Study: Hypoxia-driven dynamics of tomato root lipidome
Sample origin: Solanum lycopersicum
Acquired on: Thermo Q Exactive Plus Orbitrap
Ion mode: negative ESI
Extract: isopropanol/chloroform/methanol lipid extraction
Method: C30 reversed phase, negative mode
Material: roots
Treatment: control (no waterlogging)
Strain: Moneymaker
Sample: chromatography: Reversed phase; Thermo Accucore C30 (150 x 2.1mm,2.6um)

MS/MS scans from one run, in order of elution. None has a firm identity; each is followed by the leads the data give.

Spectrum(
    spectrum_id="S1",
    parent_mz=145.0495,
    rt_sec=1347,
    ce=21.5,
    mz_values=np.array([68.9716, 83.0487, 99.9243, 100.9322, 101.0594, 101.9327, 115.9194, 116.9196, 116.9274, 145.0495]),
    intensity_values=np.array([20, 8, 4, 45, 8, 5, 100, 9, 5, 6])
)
Reads as inorganic or metal-containing ion. Confidence 0.80. The spectrum may be mixed.

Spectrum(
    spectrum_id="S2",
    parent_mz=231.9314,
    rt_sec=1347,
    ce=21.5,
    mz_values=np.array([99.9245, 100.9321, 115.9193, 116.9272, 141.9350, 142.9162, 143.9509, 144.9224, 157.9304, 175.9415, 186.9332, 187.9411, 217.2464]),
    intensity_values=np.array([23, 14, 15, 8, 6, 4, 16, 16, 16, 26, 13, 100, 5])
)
Reads as inorganic or metal-containing ion. Confidence 0.80.

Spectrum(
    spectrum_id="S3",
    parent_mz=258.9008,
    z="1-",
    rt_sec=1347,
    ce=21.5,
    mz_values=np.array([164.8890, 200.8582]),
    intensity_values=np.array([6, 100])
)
Reads as inorganic or metal-containing ion. This scan alone may not settle the call. Confidence 0.78.

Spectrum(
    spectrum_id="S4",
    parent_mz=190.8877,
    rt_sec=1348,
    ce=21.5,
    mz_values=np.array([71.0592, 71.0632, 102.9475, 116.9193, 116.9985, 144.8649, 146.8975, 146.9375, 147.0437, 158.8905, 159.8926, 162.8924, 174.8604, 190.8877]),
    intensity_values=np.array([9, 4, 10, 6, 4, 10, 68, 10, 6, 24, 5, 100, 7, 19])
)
Reads as inorganic or metal-containing ion. Confidence 0.80.

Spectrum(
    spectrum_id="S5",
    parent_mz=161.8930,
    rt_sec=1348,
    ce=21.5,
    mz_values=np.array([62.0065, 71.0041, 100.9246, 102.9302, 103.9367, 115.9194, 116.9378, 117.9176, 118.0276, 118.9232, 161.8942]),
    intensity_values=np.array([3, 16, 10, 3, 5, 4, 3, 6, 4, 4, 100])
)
Reads as inorganic or metal-containing ion. Confidence 0.65. The spectrum may be mixed.

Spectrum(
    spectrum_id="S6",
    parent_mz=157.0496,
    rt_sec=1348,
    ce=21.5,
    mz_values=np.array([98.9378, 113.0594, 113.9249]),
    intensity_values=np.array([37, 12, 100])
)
Reads as inorganic or metal-containing ion. Confidence 0.80. The spectrum may be mixed.

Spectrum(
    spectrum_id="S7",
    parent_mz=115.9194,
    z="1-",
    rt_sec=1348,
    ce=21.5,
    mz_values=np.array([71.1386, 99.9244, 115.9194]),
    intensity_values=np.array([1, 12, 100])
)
Reads as inorganic or metal-containing ion. This scan alone may not settle the call. Confidence 0.78.

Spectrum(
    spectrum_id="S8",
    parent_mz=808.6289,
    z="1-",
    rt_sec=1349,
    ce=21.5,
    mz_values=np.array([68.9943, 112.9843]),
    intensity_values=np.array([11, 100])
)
Best ion formula, uncertain: C45H87NNaO9-. Another ion of the same compound would help confirm this.

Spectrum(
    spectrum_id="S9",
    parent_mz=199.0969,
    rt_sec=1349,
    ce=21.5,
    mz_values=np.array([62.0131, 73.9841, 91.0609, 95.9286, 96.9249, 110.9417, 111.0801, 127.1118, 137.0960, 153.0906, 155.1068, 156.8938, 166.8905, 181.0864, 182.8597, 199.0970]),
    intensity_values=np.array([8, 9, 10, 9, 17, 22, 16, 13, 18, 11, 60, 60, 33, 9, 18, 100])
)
Mass differences fit CO2 to 155.1068. No confident formula. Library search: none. The spectrum may be mixed.

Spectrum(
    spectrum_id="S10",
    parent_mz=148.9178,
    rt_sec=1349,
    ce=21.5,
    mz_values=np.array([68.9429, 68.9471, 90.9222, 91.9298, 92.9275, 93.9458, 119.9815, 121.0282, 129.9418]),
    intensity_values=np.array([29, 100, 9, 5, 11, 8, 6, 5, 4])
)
Reads as inorganic or metal-containing ion. This scan alone may not settle the call. Confidence 0.78. The spectrum may be mixed.

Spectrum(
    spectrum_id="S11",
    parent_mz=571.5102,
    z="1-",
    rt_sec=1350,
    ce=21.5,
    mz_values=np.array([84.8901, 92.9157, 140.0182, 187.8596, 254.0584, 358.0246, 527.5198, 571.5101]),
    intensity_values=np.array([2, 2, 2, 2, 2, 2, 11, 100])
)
Reads as inorganic or metal-containing ion. Confidence 0.65.

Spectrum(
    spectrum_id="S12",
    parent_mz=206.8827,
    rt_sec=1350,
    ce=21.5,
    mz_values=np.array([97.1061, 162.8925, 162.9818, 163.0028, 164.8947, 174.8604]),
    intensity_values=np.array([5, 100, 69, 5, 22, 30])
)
Reads as inorganic or metal-containing ion. Confidence 0.80. The spectrum may be mixed.

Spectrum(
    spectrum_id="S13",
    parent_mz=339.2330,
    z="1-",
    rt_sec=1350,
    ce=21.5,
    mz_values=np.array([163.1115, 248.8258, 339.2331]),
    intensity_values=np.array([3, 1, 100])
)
[M-H]- of C23H32O2, probably 2,2`-Methylenebis(6-tert-butyl-p-cresol), Cc1cc(Cc2cc(C)cc(C(C)(C)C)c2O)c(O)c(C(C)(C)C)c1.

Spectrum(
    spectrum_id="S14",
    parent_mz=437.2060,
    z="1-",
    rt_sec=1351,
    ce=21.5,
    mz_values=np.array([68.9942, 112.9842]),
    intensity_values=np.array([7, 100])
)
Best ion formula, uncertain: C23H30N2NaO5-. Another ion of the same compound would help confirm this.

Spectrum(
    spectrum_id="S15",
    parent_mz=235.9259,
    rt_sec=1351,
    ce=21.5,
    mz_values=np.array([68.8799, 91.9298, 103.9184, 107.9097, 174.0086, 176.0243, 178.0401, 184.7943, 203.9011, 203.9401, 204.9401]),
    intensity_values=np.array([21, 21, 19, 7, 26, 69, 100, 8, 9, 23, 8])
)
Reads as inorganic or metal-containing ion. This scan alone may not settle the call. Confidence 0.78.
